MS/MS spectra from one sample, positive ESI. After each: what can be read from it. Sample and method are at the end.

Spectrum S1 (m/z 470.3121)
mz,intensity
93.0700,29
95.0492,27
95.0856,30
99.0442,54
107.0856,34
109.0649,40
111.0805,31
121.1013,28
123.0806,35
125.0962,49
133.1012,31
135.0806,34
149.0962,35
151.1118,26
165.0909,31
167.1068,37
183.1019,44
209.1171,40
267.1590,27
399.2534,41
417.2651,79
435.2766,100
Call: Main product ions: 399.2534 C25H35O4+, 209.1171 C12H17O3+, 183.1019 C10H15O3+, 125.0962 C8H13O+, 109.0649 C7H9O+, 99.0442 C5H7O2+. Likely formula C25H40O7 ([M+NH4]+, ion C25H44NO7+). Confidence 0.90. Elutes at 8.9 min.

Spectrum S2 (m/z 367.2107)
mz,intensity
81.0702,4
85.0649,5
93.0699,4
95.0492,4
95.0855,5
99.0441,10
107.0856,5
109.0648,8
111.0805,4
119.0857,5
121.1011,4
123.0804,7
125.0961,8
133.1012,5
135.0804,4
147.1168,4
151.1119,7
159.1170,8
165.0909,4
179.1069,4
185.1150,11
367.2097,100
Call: Likely formula C18H32O6 ([M+Na]+, ion C18H32NaO6+). Another ion of the same compound would help confirm this. Confidence 0.90. Elutes at 9.0 min.

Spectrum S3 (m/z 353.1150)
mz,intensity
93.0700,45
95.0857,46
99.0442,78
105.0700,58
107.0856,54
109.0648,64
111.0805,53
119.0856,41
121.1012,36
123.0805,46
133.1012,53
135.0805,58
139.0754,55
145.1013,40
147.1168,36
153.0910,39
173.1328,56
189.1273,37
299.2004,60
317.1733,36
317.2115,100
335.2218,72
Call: Likely calcium adduct ion: CaC15H23NO6+. A better scan would help confirm this. Confidence 0.84. Elutes at 9.0 min.

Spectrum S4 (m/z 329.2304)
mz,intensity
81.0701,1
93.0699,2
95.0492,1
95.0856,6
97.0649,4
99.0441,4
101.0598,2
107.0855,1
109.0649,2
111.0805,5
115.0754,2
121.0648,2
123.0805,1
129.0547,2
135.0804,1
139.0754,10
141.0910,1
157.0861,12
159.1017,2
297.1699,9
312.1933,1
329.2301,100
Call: Likely formula C16H34O5 ([M+Na]+, ion C16H34NaO5+). Another ion of the same compound would help confirm this. Confidence 0.90. Elutes at 9.1 min.

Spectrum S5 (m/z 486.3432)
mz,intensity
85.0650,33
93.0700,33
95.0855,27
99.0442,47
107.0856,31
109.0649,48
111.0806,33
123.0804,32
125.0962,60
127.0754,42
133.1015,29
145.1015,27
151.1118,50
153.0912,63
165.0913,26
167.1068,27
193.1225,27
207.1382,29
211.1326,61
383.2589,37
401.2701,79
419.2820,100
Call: Likely formula C26H44O7 ([M+NH4]+, ion C26H48NO7+). Confidence 0.93. Elutes at 9.1 min.

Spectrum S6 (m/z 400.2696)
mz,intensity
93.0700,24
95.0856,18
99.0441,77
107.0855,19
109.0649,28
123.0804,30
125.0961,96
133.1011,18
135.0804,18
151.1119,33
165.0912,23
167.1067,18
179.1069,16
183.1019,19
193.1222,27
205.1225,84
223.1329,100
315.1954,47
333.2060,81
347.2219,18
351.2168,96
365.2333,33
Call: Precursor loses H2O + NH3 to 365.2333. Likely formula C21H34O6 ([M+NH4]+, ion C21H38NO6+). Confidence 0.90. Elutes at 9.1 min.

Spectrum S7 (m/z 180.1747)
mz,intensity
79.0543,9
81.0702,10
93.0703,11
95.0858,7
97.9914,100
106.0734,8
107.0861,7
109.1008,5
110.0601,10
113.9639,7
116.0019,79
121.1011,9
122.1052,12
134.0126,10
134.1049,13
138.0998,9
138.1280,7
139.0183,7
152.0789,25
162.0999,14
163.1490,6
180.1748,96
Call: The ion is C12H22N+. A better scan would help confirm this. Elutes at 9.2 min.

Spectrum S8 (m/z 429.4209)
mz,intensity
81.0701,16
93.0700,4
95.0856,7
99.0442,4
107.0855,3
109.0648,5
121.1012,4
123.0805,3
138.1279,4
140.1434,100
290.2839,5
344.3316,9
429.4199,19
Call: Fragment formulas: 344.3316 C24H42N+, 290.2839 C20H36N+, 140.1434 C9H18N+, 95.0856 C7H11+, 93.0700 C7H9+, 81.0701 C6H9+. Likely formula C29H52N2 ([M+H]+, ion C29H53N2+). Confidence 0.80. Elutes at 9.3 min.

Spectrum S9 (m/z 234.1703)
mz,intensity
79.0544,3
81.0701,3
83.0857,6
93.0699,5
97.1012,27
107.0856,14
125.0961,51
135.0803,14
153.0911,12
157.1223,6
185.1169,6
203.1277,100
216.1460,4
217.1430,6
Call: Precursor loses CH5N to 203.1277. [M+NH4]+ of C11H20O4; best candidate, uncertain: Dimethyl azelate, COC(=O)CCCCCCCC(=O)OC. Class: Fatty Acyls. Confidence 0.51. Elutes at 9.3 min.
Structure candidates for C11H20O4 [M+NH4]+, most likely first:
- Dimethyl azelate, COC(=O)CCCCCCCC(=O)OC, p=0.51
- 10-Methoxy-10-oxodecanoic acid, COC(=O)CCCCCCCCC(=O)O, p=0.06
- other, p=0.43

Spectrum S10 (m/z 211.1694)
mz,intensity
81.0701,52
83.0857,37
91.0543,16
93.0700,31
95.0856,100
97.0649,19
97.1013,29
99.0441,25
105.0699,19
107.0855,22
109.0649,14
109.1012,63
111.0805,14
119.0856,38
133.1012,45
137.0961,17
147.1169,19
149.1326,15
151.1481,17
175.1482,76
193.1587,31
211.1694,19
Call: Precursor loses H2O to 193.1587, 2 H2O to 175.1482, C2H4O2 to 151.1481. Main product ions: 175.1482 C13H19+, 109.1012 C8H13+, 95.0856 C7H11+. Probably FA 13:1;O, C13H24O3, as [M+H-H2O]+. Confidence 0.71. Elutes at 9.4 min.

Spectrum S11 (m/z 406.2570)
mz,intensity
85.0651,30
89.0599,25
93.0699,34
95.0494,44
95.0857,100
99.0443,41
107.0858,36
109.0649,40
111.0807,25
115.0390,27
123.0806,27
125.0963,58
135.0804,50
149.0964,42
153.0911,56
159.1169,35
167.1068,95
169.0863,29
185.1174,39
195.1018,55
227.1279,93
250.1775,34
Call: Small ions: 167.1068 C10H15O2+, 153.0911 C9H13O2+, 125.0963 C8H13O+, 95.0857 C7H11+, 95.0494 C6H7O+. Ranked ion formulas (unconfirmed): C21H37NNaO5+ (100% of fragment height). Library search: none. Elutes at 9.5 min.

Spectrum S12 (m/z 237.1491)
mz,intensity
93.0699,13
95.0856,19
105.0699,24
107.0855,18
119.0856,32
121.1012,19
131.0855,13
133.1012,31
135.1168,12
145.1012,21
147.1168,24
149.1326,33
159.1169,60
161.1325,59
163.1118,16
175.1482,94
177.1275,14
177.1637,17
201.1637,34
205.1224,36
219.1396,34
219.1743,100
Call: Precursor loses CH4O to 205.1224, C2H4O2 to 177.1275. The ion is C14H21O3+. Confidence 1.00. Elutes at 9.5 min.

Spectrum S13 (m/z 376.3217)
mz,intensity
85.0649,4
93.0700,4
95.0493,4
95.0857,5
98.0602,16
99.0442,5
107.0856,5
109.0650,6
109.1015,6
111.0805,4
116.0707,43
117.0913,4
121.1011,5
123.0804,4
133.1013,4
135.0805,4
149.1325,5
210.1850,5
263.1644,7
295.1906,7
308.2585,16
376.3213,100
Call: Precursor loses C5H8 to 308.2585. Fragment formulas: 308.2585 C19H34NO2+, 116.0707 C5H10NO2+, 109.1015 C8H13+, 98.0602 C5H8NO+. Tentative composition C24H42NO2+. Confidence 0.65. Elutes at 9.5 min.

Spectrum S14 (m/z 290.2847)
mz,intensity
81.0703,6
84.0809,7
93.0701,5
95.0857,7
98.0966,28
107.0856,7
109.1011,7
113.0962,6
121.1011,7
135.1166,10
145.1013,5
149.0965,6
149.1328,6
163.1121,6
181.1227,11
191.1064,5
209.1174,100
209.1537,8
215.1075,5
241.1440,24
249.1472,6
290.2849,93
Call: The ion is C20H36N+. A better scan would help confirm this. Elutes at 9.6 min.

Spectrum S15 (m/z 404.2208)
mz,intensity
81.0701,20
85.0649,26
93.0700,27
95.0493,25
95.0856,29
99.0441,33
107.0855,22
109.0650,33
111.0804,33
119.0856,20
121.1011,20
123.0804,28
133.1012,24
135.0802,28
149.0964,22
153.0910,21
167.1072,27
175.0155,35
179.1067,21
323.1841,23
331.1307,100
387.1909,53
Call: Small ions: 111.0804 C7H11O+, 109.0650 C7H9O+, 99.0441 C5H7O2+, 95.0856 C7H11+, 93.0700 C7H9+. Formula: undetermined. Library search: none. Elutes at 9.6 min.

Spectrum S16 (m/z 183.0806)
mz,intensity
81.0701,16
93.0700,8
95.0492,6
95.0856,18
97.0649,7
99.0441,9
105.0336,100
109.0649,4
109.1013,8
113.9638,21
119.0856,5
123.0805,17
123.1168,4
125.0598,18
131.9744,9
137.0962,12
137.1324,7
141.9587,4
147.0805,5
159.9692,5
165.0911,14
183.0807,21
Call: Precursor loses C6H6 to 105.0336. Fragment formulas: 105.0336 C7H5O+, 95.0492 C6H7O+. Best structure, with high confidence: Benzophenone, O=C(c1ccccc1)c1ccccc1 (C13H10O, [M+H]+). Elutes at 9.6 min.

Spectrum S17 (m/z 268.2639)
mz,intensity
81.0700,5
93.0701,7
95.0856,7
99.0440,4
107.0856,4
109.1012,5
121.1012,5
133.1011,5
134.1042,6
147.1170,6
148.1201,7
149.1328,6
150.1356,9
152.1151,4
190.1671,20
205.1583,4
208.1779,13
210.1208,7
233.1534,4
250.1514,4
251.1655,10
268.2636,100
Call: Tentative composition C17H34NO+. Another ion of the same compound would help confirm this. Elutes at 9.7 min.

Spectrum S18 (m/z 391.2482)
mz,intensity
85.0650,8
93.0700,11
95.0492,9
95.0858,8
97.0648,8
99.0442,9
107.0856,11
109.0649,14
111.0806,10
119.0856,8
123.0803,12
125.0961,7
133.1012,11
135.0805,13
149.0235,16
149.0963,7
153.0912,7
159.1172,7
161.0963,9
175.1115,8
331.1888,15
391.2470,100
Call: Main product ions: 149.0235 C8H5O3+, 111.0806 C7H11O+, 109.0649 C7H9O+, 107.0856 C8H11+, 99.0442 C5H7O2+, 93.0700 C7H9+. Tentative composition C23H35O5+. Confidence 0.89. Elutes at 9.8 min.

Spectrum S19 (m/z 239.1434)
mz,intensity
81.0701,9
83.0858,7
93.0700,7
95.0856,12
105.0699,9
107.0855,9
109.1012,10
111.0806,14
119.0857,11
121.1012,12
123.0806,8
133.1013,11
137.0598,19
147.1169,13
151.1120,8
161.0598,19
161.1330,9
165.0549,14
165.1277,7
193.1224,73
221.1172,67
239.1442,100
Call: Tentative composition C17H19O+. The call may need more than this one scan. Some main peaks are unassigned, so the spectrum may be mixed. Elutes at 9.9 min.

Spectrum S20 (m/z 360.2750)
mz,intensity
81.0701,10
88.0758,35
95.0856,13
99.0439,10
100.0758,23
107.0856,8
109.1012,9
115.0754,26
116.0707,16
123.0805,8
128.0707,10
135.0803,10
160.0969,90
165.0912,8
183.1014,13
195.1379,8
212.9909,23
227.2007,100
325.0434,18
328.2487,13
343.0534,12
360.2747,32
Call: Precursor loses CH4O to 328.2487. Tentative composition C19H38NO5+. The call may need more than this one scan. Confidence 0.66. Elutes at 10.0 min.

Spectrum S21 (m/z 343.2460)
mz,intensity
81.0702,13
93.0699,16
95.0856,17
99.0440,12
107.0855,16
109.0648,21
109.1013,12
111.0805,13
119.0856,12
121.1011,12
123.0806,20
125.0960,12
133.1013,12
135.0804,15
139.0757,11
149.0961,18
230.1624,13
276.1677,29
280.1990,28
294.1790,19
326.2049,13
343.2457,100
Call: Likely formula C17H36O5 ([M+Na]+, ion C17H36NaO5+). Class: Organooxygen compounds. Another ion of the same compound would help confirm this. Confidence 0.86. Elutes at 10.0 min.

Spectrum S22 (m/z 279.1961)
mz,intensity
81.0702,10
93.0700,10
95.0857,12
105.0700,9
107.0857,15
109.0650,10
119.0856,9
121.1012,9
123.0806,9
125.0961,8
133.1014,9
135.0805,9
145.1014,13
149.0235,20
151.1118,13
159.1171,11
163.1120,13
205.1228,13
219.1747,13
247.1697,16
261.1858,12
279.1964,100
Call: Precursor loses H2O to 261.1858, CH4O to 247.1697, C2H4O2 to 219.1747. The ion is C17H27O3+. Confidence 1.00. Elutes at 10.2 min.

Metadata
Source given for the study: environmental samples
Instrument: Q Exactive
Preparation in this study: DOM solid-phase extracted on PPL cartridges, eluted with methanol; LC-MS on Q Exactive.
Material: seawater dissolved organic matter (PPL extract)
Extract: PPL solid-phase extraction, methanol
Setting: water depth 25 m
Title: DOM - Patagonia Fjord
Repository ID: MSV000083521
